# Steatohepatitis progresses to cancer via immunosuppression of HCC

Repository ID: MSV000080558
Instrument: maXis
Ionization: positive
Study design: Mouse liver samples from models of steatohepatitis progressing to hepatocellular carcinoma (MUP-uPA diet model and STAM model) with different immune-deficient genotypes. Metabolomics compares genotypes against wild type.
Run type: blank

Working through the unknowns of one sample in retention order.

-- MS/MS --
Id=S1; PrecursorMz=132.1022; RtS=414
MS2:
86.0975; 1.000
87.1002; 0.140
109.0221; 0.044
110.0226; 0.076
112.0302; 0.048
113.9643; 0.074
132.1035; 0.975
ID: Mass differences fit CH2O2 to 86.0975. Low-mass fragments fit 86.0975 C5H12N+. Commonly read as 86.0975 (leucine or isoleucine immonium), though other structures fit. Formula candidates: C6H14NO2+ (score 0.51, explains 40%). If right, neutral C6H13NO2, [M+H]+.

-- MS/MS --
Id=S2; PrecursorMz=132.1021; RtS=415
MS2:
86.0980; 0.909 [C5H12N+ (CH2O2 lost)]
87.0993; 0.040
112.0314; 0.119
113.9640; 0.152
114.9480; 0.041
126.9954; 0.040
132.1021; 1.000 [precursor]
ID: [M+H]+ of C6H13NO2; a weak lead is Leucine, CC(C)CC(N)C(=O)O or something close to it. Likely class: Carboxylic acids and derivatives. This scan alone may not settle the call. Estimated probability 0.57.
Chance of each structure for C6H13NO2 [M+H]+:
0.57 Leucine, CC(C)CC(N)C(=O)O
0.06 Isoleucine, CCC(C)C(N)C(=O)O
0.37 other

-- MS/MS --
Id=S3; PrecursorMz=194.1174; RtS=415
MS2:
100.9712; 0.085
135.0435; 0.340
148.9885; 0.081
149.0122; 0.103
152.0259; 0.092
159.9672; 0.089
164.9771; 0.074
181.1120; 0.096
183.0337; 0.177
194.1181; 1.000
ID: Best ion formula, uncertain: C11H16NO2+.

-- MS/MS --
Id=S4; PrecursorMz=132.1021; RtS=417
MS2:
86.0975; 0.705 [C5H12N+ (CH2O2 lost)]
87.1008; 0.209
98.0207; 0.093
104.0113; 0.034
112.0279; 0.037
113.9642; 0.119
122.0186; 0.034
132.1017; 1.000 [precursor]
ID: C6H14NO2+; most likely C6H13NO2 as [M+H]+. No structure assigned. Likely class: Carboxylic acids and derivatives. This scan alone may not settle the call. Estimated probability 0.90.
Chance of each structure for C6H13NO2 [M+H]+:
0.23 Leucine, CC(C)CC(N)C(=O)O
0.77 other

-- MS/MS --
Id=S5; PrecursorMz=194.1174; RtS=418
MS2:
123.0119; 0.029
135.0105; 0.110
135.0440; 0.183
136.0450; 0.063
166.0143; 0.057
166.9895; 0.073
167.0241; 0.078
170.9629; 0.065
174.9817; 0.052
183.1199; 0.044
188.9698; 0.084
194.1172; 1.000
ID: Best ion formula, uncertain: C11H16NO2+.

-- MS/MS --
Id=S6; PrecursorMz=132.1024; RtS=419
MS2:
86.0978; 1.000 [C5H12N+ (CH2O2 lost)]
100.9411; 0.045
107.0150; 0.052
112.0279; 0.116
129.0318; 0.044
132.1026; 0.740 [precursor]
ID: [M+H]+ of C6H13NO2; a weak lead is Leucine, CC(C)CC(N)C(=O)O or something close to it. Likely class: Carboxylic acids and derivatives. This scan alone may not settle the call. Estimated probability 0.60.
Chance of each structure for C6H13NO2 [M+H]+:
0.60 Leucine, CC(C)CC(N)C(=O)O
0.05 Isoleucine, CCC(C)C(N)C(=O)O
0.35 other

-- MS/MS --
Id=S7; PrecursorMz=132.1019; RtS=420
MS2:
86.0978; 1.000 [C5H12N+ (CH2O2 lost)]
87.1016; 0.108
93.0231; 0.055
112.0321; 0.041
132.1020; 0.956 [precursor]
ID: [M+H]+ of C6H13NO2; a weak lead is Leucine, CC(C)CC(N)C(=O)O or something close to it. This scan alone may not settle the call. Estimated probability 0.57.
Chance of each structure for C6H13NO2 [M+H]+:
0.57 Leucine, CC(C)CC(N)C(=O)O
0.06 Isoleucine, CCC(C)C(N)C(=O)O
0.37 other

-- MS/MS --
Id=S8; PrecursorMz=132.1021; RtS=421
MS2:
86.0978; 1.000 [C5H12N+ (CH2O2 lost)]
93.0214; 0.044
112.0285; 0.106
112.9978; 0.052
132.1025; 0.700 [precursor]
ID: [M+H]+ of C6H13NO2; a weak lead is Leucine, CC(C)CC(N)C(=O)O or something close to it. Estimated probability 0.60.
Chance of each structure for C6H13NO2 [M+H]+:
0.60 Leucine, CC(C)CC(N)C(=O)O
0.07 Isoleucine, CCC(C)C(N)C(=O)O
0.33 other

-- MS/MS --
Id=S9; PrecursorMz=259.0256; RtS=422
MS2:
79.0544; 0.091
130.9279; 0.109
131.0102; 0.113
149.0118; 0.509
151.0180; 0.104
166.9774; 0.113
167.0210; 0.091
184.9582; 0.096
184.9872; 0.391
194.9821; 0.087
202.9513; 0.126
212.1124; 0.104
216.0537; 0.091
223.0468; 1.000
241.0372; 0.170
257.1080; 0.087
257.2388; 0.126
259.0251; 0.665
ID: Mass differences fit HCl to 223.0468. Low-mass fragments fit 79.0544 C6H7+.

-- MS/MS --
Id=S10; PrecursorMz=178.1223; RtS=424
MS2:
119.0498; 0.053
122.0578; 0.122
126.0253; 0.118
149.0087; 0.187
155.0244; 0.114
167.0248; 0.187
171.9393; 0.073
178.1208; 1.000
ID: Composition C11H16NO+; not identified further. This scan alone may not settle the call.

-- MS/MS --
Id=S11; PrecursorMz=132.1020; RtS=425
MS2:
86.0978; 0.878 [C5H12N+ (CH2O2 lost)]
87.0999; 0.055
88.0055; 0.048
93.0230; 0.079
99.0031; 0.037
112.0287; 0.123
113.9644; 0.037
114.0278; 0.042
121.0355; 0.035
124.0068; 0.050
132.1021; 1.000 [precursor]
ID: [M+H]+ of C6H13NO2; a weak lead is Leucine, CC(C)CC(N)C(=O)O or something close to it. This scan alone may not settle the call. Estimated probability 0.60.
Chance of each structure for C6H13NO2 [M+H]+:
0.60 Leucine, CC(C)CC(N)C(=O)O
0.05 Isoleucine, CCC(C)C(N)C(=O)O
0.35 other

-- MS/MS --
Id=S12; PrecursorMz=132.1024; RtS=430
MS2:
86.0980; 0.905 [C5H12N+ (CH2O2 lost)]
87.0994; 0.113
90.9488; 0.055
92.9003; 0.037
112.0268; 0.051
114.0827; 0.046
132.1023; 1.000 [precursor]
ID: C6H14NO2+; most likely C6H13NO2 as [M+H]+. No structure assigned. Likely class: Carboxylic acids and derivatives. This scan alone may not settle the call. Estimated probability 0.92.
Chance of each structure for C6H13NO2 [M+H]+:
0.41 Leucine, CC(C)CC(N)C(=O)O
0.08 Isoleucine, CCC(C)C(N)C(=O)O
0.51 other

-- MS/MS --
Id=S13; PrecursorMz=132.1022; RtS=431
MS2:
84.0172; 0.054
86.0980; 0.790 [C5H12N+ (CH2O2 lost)]
87.0999; 0.153
97.9900; 0.035
113.9764; 0.054
132.1014; 1.000 [precursor]
ID: C6H14NO2+; most likely C6H13NO2 as [M+H]+. No structure assigned. Likely class: Carboxylic acids and derivatives. This scan alone may not settle the call. Estimated probability 0.92.
Chance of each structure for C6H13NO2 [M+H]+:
0.41 Leucine, CC(C)CC(N)C(=O)O
0.08 Isoleucine, CCC(C)C(N)C(=O)O
0.51 other

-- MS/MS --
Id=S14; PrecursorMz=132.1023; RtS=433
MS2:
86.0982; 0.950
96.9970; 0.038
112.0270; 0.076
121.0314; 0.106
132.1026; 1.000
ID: Composition C6H14NO2+; not identified further. This scan alone may not settle the call.

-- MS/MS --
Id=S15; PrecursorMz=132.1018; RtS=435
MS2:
75.0629; 0.039
84.0157; 0.041
86.0976; 0.803 [C5H12N+ (CH2O2 lost)]
87.1023; 0.045
112.0290; 0.047
113.9488; 0.042
115.9644; 0.039
132.1012; 1.000 [precursor]
ID: C6H14NO2+; most likely C6H13NO2 as [M+H]+. No structure assigned. This scan alone may not settle the call. Estimated probability 0.92.
Chance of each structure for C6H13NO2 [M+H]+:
0.19 Leucine, CC(C)CC(N)C(=O)O
0.04 Isoleucine, CCC(C)C(N)C(=O)O
0.77 other
